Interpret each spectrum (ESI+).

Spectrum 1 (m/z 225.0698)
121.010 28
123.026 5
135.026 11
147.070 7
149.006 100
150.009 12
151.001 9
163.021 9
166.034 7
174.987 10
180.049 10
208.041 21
Tentative composition C10H13N2O2S+. This ion alone may not settle the call. Eluted at 67 s.
Peak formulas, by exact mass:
163.021: C9H7OS+ loss of CH6N2O
149.006: C8H5OS+ loss of C2H8N2O
135.026: C8H7S+ loss of C2H6N2O2
121.010: C7H5S+

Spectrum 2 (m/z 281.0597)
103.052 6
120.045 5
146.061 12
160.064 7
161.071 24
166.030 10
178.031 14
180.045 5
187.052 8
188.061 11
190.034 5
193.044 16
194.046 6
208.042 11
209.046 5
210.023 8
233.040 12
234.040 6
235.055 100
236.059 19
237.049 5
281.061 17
Neutral losses: CH2O2 to 235.055. Tentative formulas, best first: C12H13N2O4S+ 0.79. Top candidate: [M+H]+ of C12H12N2O4S. If C12H13N2O4S+: main product ions: 235.055 C11H11N2O2S+, 208.042 C10H10NO2S+, 193.044 C9H9N2OS+, 178.031 C9H8NOS+, 161.071 C9H9N2O+, 146.061 C9H8NO+, 120.045 C7H6NO+. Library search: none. Eluted at 84 s.

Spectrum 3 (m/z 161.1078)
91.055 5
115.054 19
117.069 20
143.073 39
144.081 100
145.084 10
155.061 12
[M+H]+ of C10H12N2, probably Tryptamine, NCCc1c[nH]c2ccccc12. Class: Indoles and derivatives. Eluted at 135 s.
Possible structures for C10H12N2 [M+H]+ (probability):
Tryptamine, NCCc1c[nH]c2ccccc12, p=0.83
other, p=0.17
Peak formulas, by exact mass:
144.081: C10H10N+ loss of NH3
143.073: C10H9N+•
115.054: C9H7+ loss of CH6N2
91.055: C7H7+ loss of C3H6N2

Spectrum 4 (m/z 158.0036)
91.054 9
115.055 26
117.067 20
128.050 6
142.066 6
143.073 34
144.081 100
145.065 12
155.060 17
No confident formula. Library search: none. Eluted at 139 s.

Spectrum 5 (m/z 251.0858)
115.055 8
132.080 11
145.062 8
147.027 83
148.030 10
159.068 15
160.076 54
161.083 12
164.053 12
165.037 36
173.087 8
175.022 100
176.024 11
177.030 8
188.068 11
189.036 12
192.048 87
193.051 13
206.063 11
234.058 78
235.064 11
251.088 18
Neutral losses: NH3 to 234.058, CH3NO to 206.063. Small ions: 132.080 C9H10N+, 115.055 C9H7+. No confident formula. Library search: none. Eluted at 170 s.

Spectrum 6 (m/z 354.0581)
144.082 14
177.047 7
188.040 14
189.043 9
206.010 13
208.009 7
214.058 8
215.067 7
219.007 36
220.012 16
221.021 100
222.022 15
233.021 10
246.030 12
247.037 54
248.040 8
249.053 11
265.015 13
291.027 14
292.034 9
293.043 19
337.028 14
No confident formula. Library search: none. Eluted at 193 s.

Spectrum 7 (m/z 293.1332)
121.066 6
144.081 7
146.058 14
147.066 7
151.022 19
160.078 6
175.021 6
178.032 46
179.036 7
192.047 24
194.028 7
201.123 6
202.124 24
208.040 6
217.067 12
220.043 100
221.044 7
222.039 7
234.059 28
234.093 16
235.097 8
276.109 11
Reads as calcium adduct ion (CaC11H27NO3S+). Eluted at 221 s.

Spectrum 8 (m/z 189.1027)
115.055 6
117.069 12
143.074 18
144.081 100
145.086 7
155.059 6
[M+H]+ of C11H12N2O; best candidate, uncertain: N-[2-(1H-indol-3-yl)ethyl]formamide, O=CNCCc1c[nH]c2ccccc12. Class: Indoles and derivatives. Eluted at 247 s.
Possible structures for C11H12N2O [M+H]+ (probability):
N-[2-(1H-indol-3-yl)ethyl]formamide, O=CNCCc1c[nH]c2ccccc12, p=0.55
N-[1-(1H-indol-3-yl)ethyl]formamide, CC(NC=O)c1c[nH]c2ccccc12, p=0.06
other, p=0.39
Peak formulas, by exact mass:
144.081: C10H10N+ loss of CH3NO
143.074: C10H9N+•
115.055: C9H7+ loss of C2H6N2O

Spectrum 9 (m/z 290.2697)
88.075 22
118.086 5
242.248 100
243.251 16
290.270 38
Tentative composition C16H36NO3+. Eluted at 339 s.
Possible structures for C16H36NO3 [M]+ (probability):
dodecyl-hydroxy-bis(2-hydroxyethyl)azanium, CCCCCCCCCCCC[N+](O)(CCO)CCO, p=0.43
other, p=0.57
Peak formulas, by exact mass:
290.270: C16H36NO3+ (precursor)
242.248: C15H32NO+ loss of CH4O2
118.086: C5H12NO2+
88.075: C4H10NO+

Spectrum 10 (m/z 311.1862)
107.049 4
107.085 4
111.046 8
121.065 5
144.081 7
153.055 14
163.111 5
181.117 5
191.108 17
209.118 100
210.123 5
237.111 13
Tentative composition C17H27O5+. This spectrum alone may not be enough to confirm it. Eluted at 363 s.
Peak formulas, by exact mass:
209.118: C12H17O3+
153.055: C8H9O3+
121.065: C8H9O+
107.085: C8H11+
107.049: C7H7O+

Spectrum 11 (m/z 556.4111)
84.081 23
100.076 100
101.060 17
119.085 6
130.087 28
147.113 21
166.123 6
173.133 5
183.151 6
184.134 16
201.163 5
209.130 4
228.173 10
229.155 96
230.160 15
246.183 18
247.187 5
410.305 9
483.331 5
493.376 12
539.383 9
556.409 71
Tentative composition C33H54N3O4+. Eluted at 396 s.
Peak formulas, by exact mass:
556.409: C33H54N3O4+ (precursor)
539.383: C33H51N2O4+ loss of NH3
410.305: C27H40NO2+
229.155: C11H21N2O3+
184.134: C10H18NO2+
173.133: C13H17+
166.123: C10H16NO+
147.113: C6H15N2O2+
130.087: C6H12NO2+
119.085: C9H11+
101.060: C5H9O2+
100.076: C5H10NO+
84.081: C5H10N+

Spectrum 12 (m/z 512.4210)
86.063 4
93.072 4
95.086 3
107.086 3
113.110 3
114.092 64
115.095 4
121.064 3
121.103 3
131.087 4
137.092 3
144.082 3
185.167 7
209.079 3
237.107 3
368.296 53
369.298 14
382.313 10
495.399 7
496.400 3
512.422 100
Tentative composition C32H54N3O2+. Eluted at 396 s.
Peak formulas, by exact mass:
512.422: C32H54N3O2+ (precursor)
368.296: C25H38NO+
144.082: C10H10N+
131.087: C10H11+
114.092: C6H12NO+
107.086: C8H11+
95.086: C7H11+

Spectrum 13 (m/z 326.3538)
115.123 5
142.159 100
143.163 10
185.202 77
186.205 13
C20H44N3+; most likely C20H43N3 as [M+H]+. No structure assigned. Eluted at 406 s.
Peak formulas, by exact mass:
185.202: C11H25N2+
142.159: C9H20N+
115.123: C6H15N2+

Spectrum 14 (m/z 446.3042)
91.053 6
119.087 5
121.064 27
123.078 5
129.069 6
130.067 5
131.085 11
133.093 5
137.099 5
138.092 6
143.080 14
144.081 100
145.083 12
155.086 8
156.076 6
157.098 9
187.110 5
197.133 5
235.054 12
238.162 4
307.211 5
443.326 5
C28H41NNaO2+; most likely C28H41NO2 as [M+Na]+. No structure assigned. Class: Phenols. This ion alone may not settle the call. Eluted at 445 s.
Peak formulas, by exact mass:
197.133: C15H17+
187.110: C11H16NaO+
155.086: C12H11+
144.081: C10H10N+
138.092: C8H12NO+
123.078: C6H12NaO+
121.064: C8H9O+
91.053: C7H7+

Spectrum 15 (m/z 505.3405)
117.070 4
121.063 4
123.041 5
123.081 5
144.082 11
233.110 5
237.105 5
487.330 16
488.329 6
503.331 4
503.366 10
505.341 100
Tentative composition C30H46N2NaO3+. A better scan would help confirm this. Eluted at 461 s.

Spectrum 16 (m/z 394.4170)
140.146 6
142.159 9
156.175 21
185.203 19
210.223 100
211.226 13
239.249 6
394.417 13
C25H52N3+; most likely C25H51N3 as [M+H]+. No structure assigned. Eluted at 463 s.
Peak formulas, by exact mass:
394.417: C25H52N3+ (precursor)
239.249: C15H31N2+
210.223: C14H28N+
156.175: C10H22N+
142.159: C9H20N+

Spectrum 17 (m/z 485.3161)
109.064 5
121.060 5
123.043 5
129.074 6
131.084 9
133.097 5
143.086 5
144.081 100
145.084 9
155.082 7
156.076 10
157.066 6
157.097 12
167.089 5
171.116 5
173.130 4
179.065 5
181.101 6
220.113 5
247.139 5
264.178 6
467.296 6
C30H42N2NaO2+; most likely C30H42N2O2 as [M+Na]+. No structure assigned. This ion alone may not settle the call. Eluted at 473 s.
Peak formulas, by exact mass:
220.113: C16H14N+
181.101: C14H13+
171.116: C13H15+
157.097: C7H13N2O2+
155.082: C7H11N2O2+
144.081: C10H10N+
143.086: C11H11+
133.097: C5H13N2O2+

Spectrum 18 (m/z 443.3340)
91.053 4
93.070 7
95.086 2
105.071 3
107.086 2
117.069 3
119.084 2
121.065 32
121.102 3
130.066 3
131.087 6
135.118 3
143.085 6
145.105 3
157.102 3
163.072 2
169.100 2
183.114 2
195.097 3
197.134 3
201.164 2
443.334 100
Small ions: 135.118 C10H15+, 130.066 C9H8N+, 121.102 C9H13+, 121.065 C8H9O+, 107.086 C8H11+, 93.070 C7H9+. No confident formula. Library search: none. Eluted at 496 s.

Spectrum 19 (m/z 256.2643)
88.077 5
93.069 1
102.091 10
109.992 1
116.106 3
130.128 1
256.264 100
[M+H]+ of C16H33NO; probably Palmitamide, CCCCCCCCCCCCCCCC(N)=O or a near isomer. Class: Fatty Acyls. Eluted at 507 s.
Possible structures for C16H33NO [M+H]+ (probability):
Palmitamide, CCCCCCCCCCCCCCCC(N)=O, p=0.75
other, p=0.25
Peak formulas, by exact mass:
256.264: C16H34NO+ (precursor)
102.091: C5H12NO+
88.077: C4H10NO+

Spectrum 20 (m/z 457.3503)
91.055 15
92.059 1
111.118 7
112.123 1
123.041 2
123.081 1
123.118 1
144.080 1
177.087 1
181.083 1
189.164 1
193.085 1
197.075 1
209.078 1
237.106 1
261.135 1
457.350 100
Small ions: 123.081 C8H11O+, 111.118 C8H15+, 91.055 C7H7+. Tentative formulas, best first: C24H50NaO6+ 0.14. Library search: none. Eluted at 510 s.

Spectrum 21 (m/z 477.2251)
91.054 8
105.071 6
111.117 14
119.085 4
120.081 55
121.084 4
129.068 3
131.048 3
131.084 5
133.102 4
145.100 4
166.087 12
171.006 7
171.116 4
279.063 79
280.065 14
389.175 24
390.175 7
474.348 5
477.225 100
Small ions: 120.081 C8H10N+, 119.085 C9H11+, 111.117 C8H15+, 91.054 C7H7+. No confident formula. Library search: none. Eluted at 511 s.

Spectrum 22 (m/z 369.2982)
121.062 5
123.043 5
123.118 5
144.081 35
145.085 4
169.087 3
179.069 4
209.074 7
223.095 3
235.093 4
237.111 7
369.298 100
Small ions: 144.081 C10H10N+, 123.118 C9H15+. No confident formula. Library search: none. Eluted at 512 s.

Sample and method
MS platform: maXis
Method: LC-MS/MS positive mode, maXis Q-ToF
Run type: standard
Material: synthetic N-acyl amide mixture from C22:6 fatty acid
Data set: Synthetic mixtures of acyl amides
Repository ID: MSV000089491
